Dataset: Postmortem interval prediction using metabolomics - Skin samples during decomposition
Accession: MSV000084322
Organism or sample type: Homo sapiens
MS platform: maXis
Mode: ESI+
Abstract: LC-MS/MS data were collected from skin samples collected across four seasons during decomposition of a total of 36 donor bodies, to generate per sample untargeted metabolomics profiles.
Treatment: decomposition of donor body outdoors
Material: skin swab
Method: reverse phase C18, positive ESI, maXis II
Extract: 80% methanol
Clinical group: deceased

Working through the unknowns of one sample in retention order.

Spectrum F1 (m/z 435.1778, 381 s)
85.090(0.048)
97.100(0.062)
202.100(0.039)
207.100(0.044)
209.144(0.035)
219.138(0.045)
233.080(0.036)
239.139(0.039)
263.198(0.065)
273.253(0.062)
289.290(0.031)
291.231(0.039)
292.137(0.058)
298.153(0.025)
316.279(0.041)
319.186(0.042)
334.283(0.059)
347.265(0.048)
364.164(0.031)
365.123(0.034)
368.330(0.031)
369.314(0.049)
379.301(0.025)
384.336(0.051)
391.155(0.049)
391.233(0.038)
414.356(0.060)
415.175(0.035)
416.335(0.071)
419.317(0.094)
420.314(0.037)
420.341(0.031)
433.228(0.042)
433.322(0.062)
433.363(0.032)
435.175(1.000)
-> Precursor loses HF to 415.175. Low-mass fragments fit 97.100 C7H13+. No confident formula. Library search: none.

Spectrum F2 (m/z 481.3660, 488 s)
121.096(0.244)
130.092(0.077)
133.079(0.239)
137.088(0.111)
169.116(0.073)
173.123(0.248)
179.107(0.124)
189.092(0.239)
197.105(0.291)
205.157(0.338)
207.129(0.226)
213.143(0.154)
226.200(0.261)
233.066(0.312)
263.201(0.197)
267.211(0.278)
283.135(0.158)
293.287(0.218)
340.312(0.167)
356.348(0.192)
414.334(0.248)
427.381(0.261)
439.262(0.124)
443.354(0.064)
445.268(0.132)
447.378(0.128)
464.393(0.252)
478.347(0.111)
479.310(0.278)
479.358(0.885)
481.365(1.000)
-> Precursor loses H2S to 447.378. Low-mass fragments fit 121.096 C4H13N2O2+. No confident formula. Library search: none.

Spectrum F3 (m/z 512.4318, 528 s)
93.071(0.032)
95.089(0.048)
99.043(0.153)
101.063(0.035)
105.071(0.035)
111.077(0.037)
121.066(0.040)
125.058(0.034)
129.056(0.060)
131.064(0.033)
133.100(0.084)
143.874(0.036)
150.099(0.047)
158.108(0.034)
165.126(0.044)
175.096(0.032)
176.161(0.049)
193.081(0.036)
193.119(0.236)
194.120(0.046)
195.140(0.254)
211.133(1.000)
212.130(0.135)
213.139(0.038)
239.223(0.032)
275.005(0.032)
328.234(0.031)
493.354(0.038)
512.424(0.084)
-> Tentative composition C30H58NO5+.
Peak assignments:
- 99.043 C5H7O2+
- 129.056 C6H9O3+
- 133.100 C10H13+
- 165.126 C11H17O+
- 195.140 C12H19O2+
- 211.133 C12H19O3+
- 212.130 C11H18NO3+

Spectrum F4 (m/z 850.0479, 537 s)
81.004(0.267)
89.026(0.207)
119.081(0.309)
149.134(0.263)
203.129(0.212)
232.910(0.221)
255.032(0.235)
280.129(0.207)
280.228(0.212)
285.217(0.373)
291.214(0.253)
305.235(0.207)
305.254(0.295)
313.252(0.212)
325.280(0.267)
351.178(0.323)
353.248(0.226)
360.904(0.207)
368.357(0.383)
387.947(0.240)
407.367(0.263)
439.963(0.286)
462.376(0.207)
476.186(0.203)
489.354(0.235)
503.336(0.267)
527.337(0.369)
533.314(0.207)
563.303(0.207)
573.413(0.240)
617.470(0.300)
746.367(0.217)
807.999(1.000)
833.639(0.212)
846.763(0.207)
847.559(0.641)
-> Precursor loses C3H6 to 807.999. Low-mass fragments fit 149.134 C11H17+. No confident formula. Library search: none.

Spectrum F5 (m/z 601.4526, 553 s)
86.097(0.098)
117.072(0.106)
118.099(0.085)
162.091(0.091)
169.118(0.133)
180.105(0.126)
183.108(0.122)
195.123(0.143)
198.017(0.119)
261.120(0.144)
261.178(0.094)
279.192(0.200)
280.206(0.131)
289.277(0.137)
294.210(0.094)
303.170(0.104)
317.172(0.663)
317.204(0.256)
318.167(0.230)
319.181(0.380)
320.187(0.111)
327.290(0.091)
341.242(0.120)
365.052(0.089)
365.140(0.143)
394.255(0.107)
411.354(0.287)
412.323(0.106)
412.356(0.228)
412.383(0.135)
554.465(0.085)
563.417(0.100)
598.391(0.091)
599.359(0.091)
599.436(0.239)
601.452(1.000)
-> Low-mass fragments fit 118.099 C4H12N3O+, 86.097 C5H12N+. No confident formula. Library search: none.
